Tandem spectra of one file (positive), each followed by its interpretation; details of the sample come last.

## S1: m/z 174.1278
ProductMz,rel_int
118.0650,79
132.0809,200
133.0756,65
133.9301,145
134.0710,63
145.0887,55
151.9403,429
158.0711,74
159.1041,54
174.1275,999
Composition C12H16N+; not identified further. Retention 9.0 min.

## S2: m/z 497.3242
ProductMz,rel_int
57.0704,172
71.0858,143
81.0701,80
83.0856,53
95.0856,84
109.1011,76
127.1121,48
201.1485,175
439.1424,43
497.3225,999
Ion formula probably C29H46NaO5+. This ion alone may not settle the call. Retention 9.0 min.
Annotated peaks: 57.0704: C4H9+; 71.0858: C5H11+; 81.0701: C6H9+; 83.0856: C6H11+; 95.0856: C7H11+; 109.1011: C8H13+; 127.1121: C8H15O+; 201.1485: C11H21O3+; 497.3225: C29H46NaO5+ precursor

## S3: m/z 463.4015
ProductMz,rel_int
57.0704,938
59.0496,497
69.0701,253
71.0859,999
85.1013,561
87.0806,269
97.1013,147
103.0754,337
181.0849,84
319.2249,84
Ion formula probably C26H55O6+. Retention 9.0 min.
Candidates for C26H54O6 [M+H]+, with the chance of each: CCCCCCCCCCCCCOCC(C)OCC(C)OCC(C)OCCOCCO (0.40); other (0.60)
Annotated peaks: 57.0704: C4H9+; 59.0496: C3H7O+; 69.0701: C5H9+; 71.0859: C5H11+; 85.1013: C6H13+; 87.0806: C5H11O+; 97.1013: C7H13+; 103.0754: C5H11O2+

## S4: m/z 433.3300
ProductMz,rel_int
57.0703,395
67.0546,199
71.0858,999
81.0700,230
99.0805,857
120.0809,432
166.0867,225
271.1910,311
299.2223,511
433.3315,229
Candidate ion formulas, none certain: C27H45O4+, score 0.26. By mass alone: 166.0867 C9H12NO2+, 120.0809 C8H10N+, 99.0805 C6H11O+, 81.0700 C6H9+, 71.0858 C5H11+, 67.0546 C5H7+, 57.0703 C4H9+. Commonly read as 120.0809 (phenylalanine immonium), though other structures fit. Retention 9.0 min.

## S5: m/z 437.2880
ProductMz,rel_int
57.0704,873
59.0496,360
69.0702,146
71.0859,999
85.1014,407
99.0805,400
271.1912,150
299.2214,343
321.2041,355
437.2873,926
Ion formula probably C23H42NaO6+. Retention 9.1 min.
Annotated peaks: 57.0704: C4H9+; 59.0496: C3H7O+; 69.0702: C5H9+; 71.0859: C5H11+; 85.1014: C6H13+; 99.0805: C6H11O+; 271.1912: C15H27O4+; 299.2214: C17H31O4+; 321.2041: C17H30NaO4+; 437.2873: C23H42NaO6+ precursor

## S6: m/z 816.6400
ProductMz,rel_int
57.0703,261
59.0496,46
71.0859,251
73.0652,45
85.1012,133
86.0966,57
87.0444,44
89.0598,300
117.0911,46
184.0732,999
By mass alone: 89.0598 C4H9O2+, 86.0966 C5H12N+, 85.1012 C6H13+, 71.0859 C5H11+, 57.0703 C4H9+. Commonly read as 89.0598 (polyethylene glycol unit), though other structures fit. Retention 9.1 min.

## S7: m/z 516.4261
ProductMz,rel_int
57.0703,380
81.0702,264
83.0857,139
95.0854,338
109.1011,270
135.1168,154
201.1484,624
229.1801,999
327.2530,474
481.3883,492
C29H58NO6+; most likely C29H54O6 as [M+NH4]+. No structure assigned. Class: Glycerolipids. Retention 9.2 min.
Annotated peaks: 57.0703: C4H9+; 81.0702: C6H9+; 83.0857: C6H11+; 95.0854: C7H11+; 109.1011: C8H13+; 135.1168: C10H15+; 201.1484: C11H21O3+; 229.1801: C13H25O3+; 327.2530: C19H35O4+; 481.3883: C29H53O5+ loss of H2O + NH3

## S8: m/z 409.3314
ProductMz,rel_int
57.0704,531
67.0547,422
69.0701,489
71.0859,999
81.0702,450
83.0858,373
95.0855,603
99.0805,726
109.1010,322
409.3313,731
C25H45O4+; most likely C25H46O5 as [M+H-H2O]+. No structure assigned. Retention 9.2 min.
Annotated peaks: 57.0704: C4H9+; 67.0547: C5H7+; 69.0701: C5H9+; 71.0859: C5H11+; 81.0702: C6H9+; 83.0858: C6H11+; 95.0855: C7H11+; 99.0805: C6H11O+; 109.1010: C8H13+; 409.3313: C25H45O4+ precursor

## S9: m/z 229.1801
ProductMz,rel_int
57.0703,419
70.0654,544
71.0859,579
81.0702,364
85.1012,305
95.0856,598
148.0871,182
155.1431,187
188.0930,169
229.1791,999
By mass alone: 155.1431 C10H19O+, 95.0856 C7H11+, 85.1012 C6H13+, 81.0702 C6H9+, 71.0859 C5H11+, 57.0703 C4H9+. Retention 9.2 min.

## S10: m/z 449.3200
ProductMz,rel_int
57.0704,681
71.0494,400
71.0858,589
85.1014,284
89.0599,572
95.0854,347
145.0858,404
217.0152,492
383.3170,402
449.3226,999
By mass alone: 145.0858 C7H13O3+, 95.0854 C7H11+, 89.0599 C4H9O2+, 85.1014 C6H13+, 71.0858 C5H11+, 71.0494 C4H7O+, 57.0704 C4H9+. Commonly read as 89.0599 (polyethylene glycol unit), though other structures fit. Retention 9.2 min.

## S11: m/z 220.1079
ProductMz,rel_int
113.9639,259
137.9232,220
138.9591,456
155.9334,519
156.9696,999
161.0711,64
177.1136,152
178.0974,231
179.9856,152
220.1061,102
Mass differences fit C2H2O to 178.0974. Retention 9.2 min.

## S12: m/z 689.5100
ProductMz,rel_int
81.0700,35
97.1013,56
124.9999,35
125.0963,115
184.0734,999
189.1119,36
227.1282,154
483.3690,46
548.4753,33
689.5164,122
By mass alone: 125.0963 C8H13O+, 97.1013 C7H13+. Retention 9.2 min.

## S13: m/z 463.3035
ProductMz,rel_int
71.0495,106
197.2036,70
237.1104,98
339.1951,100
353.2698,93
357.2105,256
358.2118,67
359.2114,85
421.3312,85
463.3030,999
Composition C25H44NaO6+; not identified further. This ion alone may not settle the call. Retention 9.2 min.

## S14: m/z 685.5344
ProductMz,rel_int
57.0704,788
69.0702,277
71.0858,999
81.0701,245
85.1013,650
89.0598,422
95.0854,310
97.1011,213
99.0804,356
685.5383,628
C41H74NaO6+; most likely C41H74O6 as [M+Na]+. No structure assigned. Class: Glycerolipids. Retention 9.2 min.
Annotated peaks: 57.0704: C4H9+; 69.0702: C5H9+; 71.0858: C5H11+; 81.0701: C6H9+; 85.1013: C6H13+; 95.0854: C7H11+; 97.1011: C7H13+; 99.0804: C6H11O+; 685.5383: C41H74NaO6+ precursor

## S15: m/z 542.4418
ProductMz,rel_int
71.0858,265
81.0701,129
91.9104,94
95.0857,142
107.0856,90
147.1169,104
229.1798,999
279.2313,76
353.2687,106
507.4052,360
C31H60NO6+; most likely C31H56O6 as [M+NH4]+. No structure assigned. Retention 9.3 min.
Annotated peaks: 71.0858: C5H11+; 81.0701: C6H9+; 95.0857: C7H11+; 107.0856: C8H11+; 147.1169: C11H15+; 229.1798: C13H25O3+; 279.2313: C18H31O2+; 353.2687: C21H37O4+; 507.4052: C31H55O5+ loss of H2O + NH3

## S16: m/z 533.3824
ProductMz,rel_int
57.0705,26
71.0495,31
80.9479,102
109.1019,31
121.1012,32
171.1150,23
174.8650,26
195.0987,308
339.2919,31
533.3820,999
By mass alone: 121.1012 C9H13+, 109.1019 C8H13+, 71.0495 C4H7O+, 57.0705 C4H9+. Retention 9.3 min.

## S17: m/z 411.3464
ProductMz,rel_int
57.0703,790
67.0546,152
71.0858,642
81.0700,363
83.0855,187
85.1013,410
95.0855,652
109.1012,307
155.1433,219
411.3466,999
Ion formula probably C25H47O4+. Retention 9.4 min.
Annotated peaks: 57.0703: C4H9+; 67.0546: C5H7+; 71.0858: C5H11+; 81.0700: C6H9+; 83.0855: C6H11+; 85.1013: C6H13+; 95.0855: C7H11+; 109.1012: C8H13+; 155.1433: C10H19O+; 411.3466: C25H47O4+ precursor

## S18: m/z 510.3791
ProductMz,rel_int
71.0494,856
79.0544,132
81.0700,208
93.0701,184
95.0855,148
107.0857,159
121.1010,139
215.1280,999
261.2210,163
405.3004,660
Ion formula probably C29H52NO6+. Retention 9.4 min.
Annotated peaks: 71.0494: C4H7O+; 79.0544: C6H7+; 81.0700: C6H9+; 93.0701: C7H9+; 95.0855: C7H11+; 107.0857: C8H11+; 121.1010: C9H13+; 215.1280: C11H19O4+; 261.2210: C18H29O+; 405.3004: C25H41O4+

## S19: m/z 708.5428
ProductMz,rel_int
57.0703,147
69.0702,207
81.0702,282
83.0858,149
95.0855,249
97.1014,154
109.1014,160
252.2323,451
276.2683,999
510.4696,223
C41H74NO8+; most likely C41H73NO8 as [M+H]+. No structure assigned. Retention 9.4 min.
Annotated peaks: 57.0703: C4H9+; 69.0702: C5H9+; 81.0702: C6H9+; 83.0858: C6H11+; 95.0855: C7H11+; 97.1014: C7H13+; 109.1014: C8H13+; 252.2323: C16H30NO+; 276.2683: C19H34N+; 510.4696: C35H60NO+

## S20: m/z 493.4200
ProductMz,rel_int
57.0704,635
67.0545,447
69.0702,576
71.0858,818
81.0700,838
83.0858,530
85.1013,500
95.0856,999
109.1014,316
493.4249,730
By mass alone: 109.1014 C8H13+, 95.0856 C7H11+, 85.1013 C6H13+, 83.0858 C6H11+, 81.0700 C6H9+, 71.0858 C5H11+, 69.0702 C5H9+, 67.0545 C5H7+, 57.0704 C4H9+. Retention 9.4 min.

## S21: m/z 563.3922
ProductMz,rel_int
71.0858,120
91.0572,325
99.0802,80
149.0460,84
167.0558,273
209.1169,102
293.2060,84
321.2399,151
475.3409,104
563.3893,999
By mass alone: 149.0460 C6H5N4O+, 71.0858 C5H11+. Retention 9.5 min.

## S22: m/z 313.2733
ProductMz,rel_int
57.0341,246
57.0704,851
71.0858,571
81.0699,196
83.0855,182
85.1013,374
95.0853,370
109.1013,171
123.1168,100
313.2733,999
Probably MG 16:0, C19H38O4, as [M+H-H2O]+. Retention 9.5 min.
Annotated peaks: 57.0341: C3H5O+; 57.0704: C4H9+; 71.0858: C5H11+; 81.0699: C6H9+; 83.0855: C6H11+; 85.1013: C6H13+; 95.0853: C7H11+; 109.1013: C8H13+; 123.1168: C9H15+; 313.2733: C19H37O3+ precursor

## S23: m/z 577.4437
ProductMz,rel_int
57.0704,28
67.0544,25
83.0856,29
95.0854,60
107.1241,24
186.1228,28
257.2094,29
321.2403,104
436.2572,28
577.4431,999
C33H62NaO6+; most likely C33H62O6 as [M+Na]+. No structure assigned. Retention 9.5 min.
Annotated peaks: 57.0704: C4H9+; 67.0544: C5H7+; 83.0856: C6H11+; 95.0854: C7H11+; 321.2403: C18H34NaO3+; 577.4431: C33H62NaO6+ precursor

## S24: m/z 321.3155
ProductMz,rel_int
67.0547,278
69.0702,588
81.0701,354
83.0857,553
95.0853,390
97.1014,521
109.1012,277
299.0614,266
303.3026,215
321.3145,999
C22H41O+; most likely C22H42O2 as [M+H-H2O]+. No structure assigned. Class: Fatty Acyls. Retention 9.5 min.
Annotated peaks: 67.0547: C5H7+; 69.0702: C5H9+; 81.0701: C6H9+; 83.0857: C6H11+; 95.0853: C7H11+; 97.1014: C7H13+; 109.1012: C8H13+; 321.3145: C22H41O+ precursor

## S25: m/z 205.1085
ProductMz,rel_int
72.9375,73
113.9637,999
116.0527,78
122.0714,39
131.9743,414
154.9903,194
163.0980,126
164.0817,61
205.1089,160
Mass differences fit C2H2O to 163.0980. By mass alone: 163.0980 C8H11N4+. Retention 9.5 min.

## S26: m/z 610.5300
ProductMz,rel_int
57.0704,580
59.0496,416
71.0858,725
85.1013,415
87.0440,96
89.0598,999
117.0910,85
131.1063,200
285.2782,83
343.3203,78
Candidate ion formulas, none certain: C39H68N3O2+, score 0.64. If right, neutral C39H67N3O2, [M+H]+. Under C39H68N3O2+: fragments: 285.2782 C18H37O2+, 131.1063 C7H15O2+, 117.0910 C6H13O2+, 87.0440 C4H7O2+, 85.1013 C6H13+, 71.0858 C5H11+, 59.0496 C3H7O+, 57.0704 C4H9+. Retention 9.6 min.

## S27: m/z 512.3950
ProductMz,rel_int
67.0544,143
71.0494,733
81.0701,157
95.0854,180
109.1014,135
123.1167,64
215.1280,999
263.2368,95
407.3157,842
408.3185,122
Ion formula probably C29H54NO6+. Retention 9.6 min.
Annotated peaks: 67.0544: C5H7+; 71.0494: C4H7O+; 81.0701: C6H9+; 95.0854: C7H11+; 109.1014: C8H13+; 123.1167: C9H15+; 215.1280: C11H19O4+; 263.2368: C18H31O+; 407.3157: C25H43O4+

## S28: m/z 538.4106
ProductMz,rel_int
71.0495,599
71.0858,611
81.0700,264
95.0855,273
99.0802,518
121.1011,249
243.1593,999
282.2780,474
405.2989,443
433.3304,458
Ion formula probably C31H56NO6+. Retention 9.6 min.
Annotated peaks: 71.0495: C4H7O+; 71.0858: C5H11+; 81.0700: C6H9+; 95.0855: C7H11+; 99.0802: C6H11O+; 121.1011: C9H13+; 243.1593: C13H23O4+; 405.2989: C25H41O4+; 433.3304: C27H45O4+

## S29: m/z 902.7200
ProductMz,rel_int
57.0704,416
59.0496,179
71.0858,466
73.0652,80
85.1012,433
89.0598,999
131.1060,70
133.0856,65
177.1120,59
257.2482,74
By mass alone: 89.0598 C4H9O2+, 85.1012 C6H13+, 73.0652 C4H9O+, 71.0858 C5H11+, 59.0496 C3H7O+, 57.0704 C4H9+. Commonly read as 89.0598 (polyethylene glycol unit), though other structures fit. Retention 9.6 min.

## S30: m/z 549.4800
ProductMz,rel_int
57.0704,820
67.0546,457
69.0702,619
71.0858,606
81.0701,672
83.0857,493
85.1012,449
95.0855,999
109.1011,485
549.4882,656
Candidate ion formulas, none certain: C37H61N2O+, score 0.14; C35H66O2P+, score 0.11. By mass alone: 109.1011 C8H13+, 95.0855 C7H11+, 85.1012 C6H13+, 83.0857 C6H11+, 81.0701 C6H9+, 71.0858 C5H11+, 69.0702 C5H9+, 67.0546 C5H7+, 57.0704 C4H9+. Retention 9.6 min.

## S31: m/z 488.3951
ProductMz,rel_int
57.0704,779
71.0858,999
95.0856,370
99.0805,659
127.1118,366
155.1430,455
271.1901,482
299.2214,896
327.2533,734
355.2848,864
Ion formula probably C27H54NO6+. Retention 9.6 min.
Annotated peaks: 57.0704: C4H9+; 71.0858: C5H11+; 95.0856: C7H11+; 99.0805: C6H11O+; 127.1118: C8H15O+; 155.1430: C10H19O+; 271.1901: C15H27O4+; 299.2214: C17H31O4+; 327.2533: C19H35O4+; 355.2848: C21H39O4+

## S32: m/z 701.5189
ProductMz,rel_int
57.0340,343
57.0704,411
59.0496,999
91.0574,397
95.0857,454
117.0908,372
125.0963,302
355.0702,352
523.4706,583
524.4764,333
By mass alone: 125.0963 C8H13O+, 95.0857 C7H11+, 59.0496 C3H7O+, 57.0704 C4H9+, 57.0340 C3H5O+. Retention 9.6 min.

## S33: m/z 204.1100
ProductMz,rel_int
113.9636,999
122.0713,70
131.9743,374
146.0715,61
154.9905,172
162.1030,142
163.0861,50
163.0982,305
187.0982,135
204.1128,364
By mass alone: 122.0713 C6H8N3+. Retention 9.7 min.

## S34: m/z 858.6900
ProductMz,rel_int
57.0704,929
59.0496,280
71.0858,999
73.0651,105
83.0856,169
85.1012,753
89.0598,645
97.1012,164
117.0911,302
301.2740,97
C45H96NO13+; most likely C45H92O13 as [M+NH4]+. No structure assigned. Class: Organooxygen compounds. Retention 9.7 min.
Candidates for C45H92O13 [M+NH4]+, with the chance of each: CCCCCCCCCCCCOCCOCCOCCOCCOCCOCCOCCOCCOCCOCCOCCOCCOCCCCCCCCC (in silico) (0.13); CCCCCCCCCCCCCCCOCC(C)OCC(C)OCC(C)OCC(C)OCC(C)OCC(C)OCCOCCOCCOCCOCCOCCO (0.07); other (0.80)
Annotated peaks: 57.0704: C4H9+; 59.0496: C3H7O+; 71.0858: C5H11+; 73.0651: C4H9O+; 83.0856: C6H11+; 85.1012: C6H13+; 97.1012: C7H13+; 117.0911: C6H13O2+; 301.2740: C18H37O3+

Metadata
Organism: Escherichia coli
Mass spectrometer: Q Exactive
Preparation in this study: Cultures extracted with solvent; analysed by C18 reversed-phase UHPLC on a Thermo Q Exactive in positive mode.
Run details: method: C18 RP-UHPLC positive, Q Exactive
Project: cheese cultures - Jan 2018
